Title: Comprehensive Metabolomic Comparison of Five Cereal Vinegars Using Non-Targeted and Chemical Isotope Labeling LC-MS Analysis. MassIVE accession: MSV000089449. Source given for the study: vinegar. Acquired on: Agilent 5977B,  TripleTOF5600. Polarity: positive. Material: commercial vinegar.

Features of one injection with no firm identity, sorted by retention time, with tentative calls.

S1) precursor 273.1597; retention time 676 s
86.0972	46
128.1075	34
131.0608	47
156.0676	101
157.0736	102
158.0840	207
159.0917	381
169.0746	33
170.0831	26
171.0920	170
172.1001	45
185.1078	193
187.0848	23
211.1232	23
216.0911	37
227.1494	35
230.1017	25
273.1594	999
Ion C16H21N2O2+, likely [M+H]+ of C16H20N2O2; structure open. (p = 0.83).
Assigned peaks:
- 86.0972: C5H12N+
- 128.1075: C7H14NO+
- 131.0608: C8H7N2+
- 156.0676: C10H8N2+•
- 158.0840: C10H10N2+•
- 159.0917: C10H11N2+
- 171.0920: C11H11N2+
- 172.1001: C11H12N2+•
- 185.1078: C12H13N2+
- 211.1232: C14H15N2+
- 273.1594: precursor

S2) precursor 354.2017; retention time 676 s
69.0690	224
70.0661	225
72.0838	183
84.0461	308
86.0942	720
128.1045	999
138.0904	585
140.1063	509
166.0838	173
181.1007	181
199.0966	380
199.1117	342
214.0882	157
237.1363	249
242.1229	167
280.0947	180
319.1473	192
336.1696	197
Best ion formula, uncertain: C17H28N3O5+. The call may need more than this one scan.

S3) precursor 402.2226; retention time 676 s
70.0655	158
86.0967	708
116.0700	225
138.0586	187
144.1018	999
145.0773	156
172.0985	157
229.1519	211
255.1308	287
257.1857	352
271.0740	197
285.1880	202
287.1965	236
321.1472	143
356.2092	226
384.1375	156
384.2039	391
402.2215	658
By mass alone: 116.0700 C5H10NO2+, 86.0967 C5H12N+, 70.0655 C4H8N+.

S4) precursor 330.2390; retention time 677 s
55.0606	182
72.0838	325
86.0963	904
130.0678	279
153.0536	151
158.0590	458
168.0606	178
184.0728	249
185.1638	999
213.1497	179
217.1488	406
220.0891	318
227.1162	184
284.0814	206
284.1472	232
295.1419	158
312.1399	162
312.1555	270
Best ion formula, uncertain: C16H32N3O4+.

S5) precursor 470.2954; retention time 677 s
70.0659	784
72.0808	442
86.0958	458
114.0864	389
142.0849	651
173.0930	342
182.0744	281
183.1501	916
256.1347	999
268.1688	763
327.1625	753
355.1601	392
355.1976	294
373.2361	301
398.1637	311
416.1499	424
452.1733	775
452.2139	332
By mass alone: 86.0958 C5H12N+, 72.0808 C4H10N+, 70.0659 C4H8N+.

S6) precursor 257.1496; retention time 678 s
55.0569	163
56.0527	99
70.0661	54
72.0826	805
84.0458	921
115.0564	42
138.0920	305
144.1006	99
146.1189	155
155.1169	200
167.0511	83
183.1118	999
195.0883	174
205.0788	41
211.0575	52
Best ion formula, uncertain: C12H21N2O4+. The call may need more than this one scan.

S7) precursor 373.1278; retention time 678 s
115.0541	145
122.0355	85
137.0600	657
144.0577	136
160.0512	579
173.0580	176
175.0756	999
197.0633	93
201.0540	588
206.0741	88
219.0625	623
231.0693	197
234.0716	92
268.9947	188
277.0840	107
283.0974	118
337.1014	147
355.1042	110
Ion C20H21O7+, likely [M+H]+ of C20H20O7; structure open. (p = 0.75).
Assigned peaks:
- 115.0541: C9H7+
- 137.0600: C8H9O2+
- 144.0577: C10H8O+•
- 160.0512: C10H8O2+•
- 175.0756: C11H11O2+
- 201.0540: C12H9O3+
- 283.0974: C17H15O4+

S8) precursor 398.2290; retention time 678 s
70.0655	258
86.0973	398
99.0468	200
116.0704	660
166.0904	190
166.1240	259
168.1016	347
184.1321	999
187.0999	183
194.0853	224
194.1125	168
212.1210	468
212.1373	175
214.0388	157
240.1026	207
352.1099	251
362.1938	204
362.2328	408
Best ion formula, uncertain: C19H32N3O6+. This ion alone may not settle the call. (p = 0.68).
Assigned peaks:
- 70.0655: C4H8N+
- 86.0973: C5H12N+
- 116.0704: C5H10NO2+
- 166.1240: C10H16NO+
- 168.1016: C9H14NO2+
- 187.0999: C12H13NO+•
- 194.0853: C13H10N2+•
- 194.1125: C6H16N3O4+
- 212.1210: C15H16O+•
